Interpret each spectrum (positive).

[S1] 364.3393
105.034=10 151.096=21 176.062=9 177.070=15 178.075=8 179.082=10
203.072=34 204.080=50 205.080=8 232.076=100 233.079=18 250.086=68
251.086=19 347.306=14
Tentative composition C20H46NO4+. A better scan would help confirm this. Some main peaks are unassigned, so the spectrum may be mixed. RT = 7.3 min

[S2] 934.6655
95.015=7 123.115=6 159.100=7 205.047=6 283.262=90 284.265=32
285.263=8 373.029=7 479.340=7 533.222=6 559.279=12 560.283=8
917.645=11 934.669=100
Tentative composition C50H97NO12P+. A better scan would help confirm this. (p = 0.72). RT = 7.4 min.
Peaks:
934.669: precursor
917.645: C50H94O12P+ (loss of NH3)
560.283: C23H47NO12P+
559.279: C24H48O12P+
283.262: C18H35O2+
159.100: C8H15O3+
123.115: C9H15+
Chance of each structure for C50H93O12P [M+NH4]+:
CCCCCCCC=CCCCCCCCCCCC=CCCCCC(=O)OC(COC(=O)CCCCC=CCCCCCCCCC)COP(=O)(O)OC(CO)C(O)C(O)CO: 9%
CCCCCCCC=CCCCCCCCCCCC=CCCCCC(=O)OCC(COP(=O)(O)OC(CO)C(O)C(O)CO)OC(=O)CCCCC=CCCCCCCCCC: 4%
something else: 87%

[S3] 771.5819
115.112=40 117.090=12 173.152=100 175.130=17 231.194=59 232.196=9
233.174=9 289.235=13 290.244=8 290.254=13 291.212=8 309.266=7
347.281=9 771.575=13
Tentative composition C40H83O13+. (p = 0.54). RT = 7.4 min.
Peaks:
771.575: precursor
347.281: C19H39O5+
289.235: C16H33O4+
233.174: C12H25O4+
231.194: C13H27O3+
175.130: C9H19O3+
173.152: C10H21O2+
117.090: C6H13O2+
115.112: C7H15O+
Chance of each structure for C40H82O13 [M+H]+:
CCCCOCC(C)OCC(C)OCC(C)OCC(C)OCC(C)OCC(C)OCC(C)OCC(C)OCC(C)OCC(C)OCC(C)OCC(C)O: 20%
CCCCOCCCOCCCOCCCOCCCOCCCOCCCOCCCOCCCOCCCOCCCOCCCOCCCO: 16%
CCCCOC(C)COC(C)COC(C)COC(C)COC(C)COC(C)COC(C)COC(C)COC(C)COC(C)COC(C)COC(C)CO: 14%
something else: 50%

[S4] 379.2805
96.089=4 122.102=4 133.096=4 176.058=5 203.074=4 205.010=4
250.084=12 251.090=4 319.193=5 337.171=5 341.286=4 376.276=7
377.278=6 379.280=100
Composition C21H40NaO4+; not identified further. Another ion of the same compound would help confirm this. RT = 7.4 min

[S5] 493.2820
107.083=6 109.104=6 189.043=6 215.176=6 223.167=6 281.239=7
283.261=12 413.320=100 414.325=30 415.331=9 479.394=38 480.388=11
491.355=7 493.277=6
Tentatively CCCCCCCCCCCCCCOCCOCCOCCOCCOS(=O)(=O)O or a related isomer (C22H46O8S, [M+Na]+). A better scan would help confirm this. (p = 0.55). RT = 7.4 min.
Peaks:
493.277: precursor
413.320: C22H46NaO5+ (loss of SO3)
283.261: C18H35O2+
Chance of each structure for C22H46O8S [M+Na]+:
CCCCCCCCCCCCCCOCCOCCOCCOCCOS(=O)(=O)O: 55%
something else: 45%

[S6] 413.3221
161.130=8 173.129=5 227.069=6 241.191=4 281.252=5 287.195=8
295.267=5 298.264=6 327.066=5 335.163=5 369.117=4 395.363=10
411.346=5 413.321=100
Tentative composition C22H46NaO5+. Another ion of the same compound would help confirm this. RT = 7.3 min

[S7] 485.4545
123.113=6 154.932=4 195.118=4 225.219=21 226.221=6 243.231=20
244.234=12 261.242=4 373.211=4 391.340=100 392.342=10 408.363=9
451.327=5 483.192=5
Tentative composition C30H61O4+. A better scan would help confirm this. Some main peaks are unassigned, so the spectrum may be mixed. RT = 7.3 min

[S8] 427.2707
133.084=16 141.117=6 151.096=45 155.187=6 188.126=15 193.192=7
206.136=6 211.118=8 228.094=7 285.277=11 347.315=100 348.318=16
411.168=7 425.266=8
[M+H]+ of C20H42O7S; probably 2-[2-(2-tetradecoxyethoxy)ethoxy]ethyl hydrogen sulfate, CCCCCCCCCCCCCCOCCOCCOCCOS(=O)(=O)O or a near isomer. (p = 0.71). RT = 7.3 min.
Peaks:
347.315: C20H43O4+ (loss of SO3)
285.277: C18H37O2+ (loss of C2H6O5S)
211.118: C8H19O6+
193.192: C14H25+
151.096: C6H15O4+
133.084: C6H13O3+
Chance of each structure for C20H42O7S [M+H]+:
2-[2-(2-tetradecoxyethoxy)ethoxy]ethyl hydrogen sulfate, CCCCCCCCCCCCCCOCCOCCOCCOS(=O)(=O)O: 71%
something else: 29%

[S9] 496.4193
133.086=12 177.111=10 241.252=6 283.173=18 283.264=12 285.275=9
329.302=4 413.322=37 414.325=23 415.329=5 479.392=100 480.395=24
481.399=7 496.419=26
Tentative composition C26H58NO7+. Another ion of the same compound would help confirm this. (p = 0.77). RT = 7.4 min.
Peaks:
496.419: precursor
479.392: C26H55O7+ (loss of NH3)
283.173: C12H27O7+
241.252: C16H33O+

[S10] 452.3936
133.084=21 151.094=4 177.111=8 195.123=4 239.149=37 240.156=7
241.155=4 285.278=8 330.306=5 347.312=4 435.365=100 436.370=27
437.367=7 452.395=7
Tentatively CCCCCCCCCCCCCCOCCOCCOCCOCCOCCO or a related isomer (C24H50O6, [M+NH4]+). Likely class: Organooxygen compounds. (p = 0.50). RT = 7.3 min.
Peaks:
452.395: precursor
435.365: C24H51O6+ (loss of NH3)
239.149: C10H23O6+
151.094: C6H15O4+
Chance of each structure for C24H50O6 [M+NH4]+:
CCCCCCCCCCCCCCOCCOCCOCCOCCOCCO: 50%
something else: 50%

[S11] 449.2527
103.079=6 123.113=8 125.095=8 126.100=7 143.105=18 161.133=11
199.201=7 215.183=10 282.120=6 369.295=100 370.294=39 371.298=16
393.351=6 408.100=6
Ion C20H42NaO7S+, likely [M+Na]+ of C20H42O7S; structure open. A better scan would help confirm this. (p = 0.89). RT = 7.3 min.
Peaks:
369.295: C20H42NaO4+ (loss of SO3)
215.183: C13H27S+
143.105: C8H15O2+
Chance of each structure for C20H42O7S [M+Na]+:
2-[2-(2-tetradecoxyethoxy)ethoxy]ethyl hydrogen sulfate, CCCCCCCCCCCCCCOCCOCCOCCOS(=O)(=O)O: 30%
something else: 70%

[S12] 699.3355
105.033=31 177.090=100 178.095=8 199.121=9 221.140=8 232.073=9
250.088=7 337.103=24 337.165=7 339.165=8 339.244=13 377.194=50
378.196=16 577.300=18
Ion C38H51O12+, likely [M+H]+ of C38H50O12; structure open. Another ion of the same compound would help confirm this. (p = 0.72). RT = 7.3 min.
Peaks:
577.300: C31H45O10+ (loss of C7H6O2)
377.194: C21H29O6+
339.165: C14H27O9+
337.165: C18H25O6+
177.090: C11H13O2+
105.033: C7H5O+

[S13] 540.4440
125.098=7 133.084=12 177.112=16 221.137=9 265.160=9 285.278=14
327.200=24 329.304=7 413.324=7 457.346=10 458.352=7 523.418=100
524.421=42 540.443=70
Tentatively CCCCCCCCCCCCCCOCCOCCOCCOCCOCCOCCOCCO or a related isomer (C28H58O8, [M+NH4]+). (p = 0.59). RT = 7.3 min.
Peaks:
540.443: precursor
523.418: C28H59O8+ (loss of NH3)
327.200: C14H31O8+
285.278: C18H37O2+
Chance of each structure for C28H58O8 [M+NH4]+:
CCCCCCCCCCCCCCOCCOCCOCCOCCOCCOCCOCCO: 59%
something else: 41%

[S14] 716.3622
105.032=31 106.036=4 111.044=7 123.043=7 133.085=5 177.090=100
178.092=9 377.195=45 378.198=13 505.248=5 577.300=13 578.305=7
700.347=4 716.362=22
Tentative composition C38H54NO12+. Another ion of the same compound would help confirm this. (p = 0.72). RT = 7.3 min.
Peaks:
716.362: precursor
578.305: C34H44NO7+ (loss of C4H10O5)
577.300: C31H45O10+ (loss of C7H9NO2)
377.195: C21H29O6+
177.090: C11H13O2+
133.085: C6H13O3+
123.043: C7H7O2+
111.044: C6H7O2+
105.032: C7H5O+

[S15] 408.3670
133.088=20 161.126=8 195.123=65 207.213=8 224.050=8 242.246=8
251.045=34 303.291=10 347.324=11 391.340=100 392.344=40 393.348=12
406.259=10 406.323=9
Tentative composition C22H50NO5+. Another ion of the same compound would help confirm this. (p = 0.88). RT = 7.4 min.
Peaks:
391.340: C22H47O5+ (loss of NH3)
195.123: C8H19O5+

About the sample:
Organism: Homo sapiens
Instrument: maXis
Material: skin swab
Title: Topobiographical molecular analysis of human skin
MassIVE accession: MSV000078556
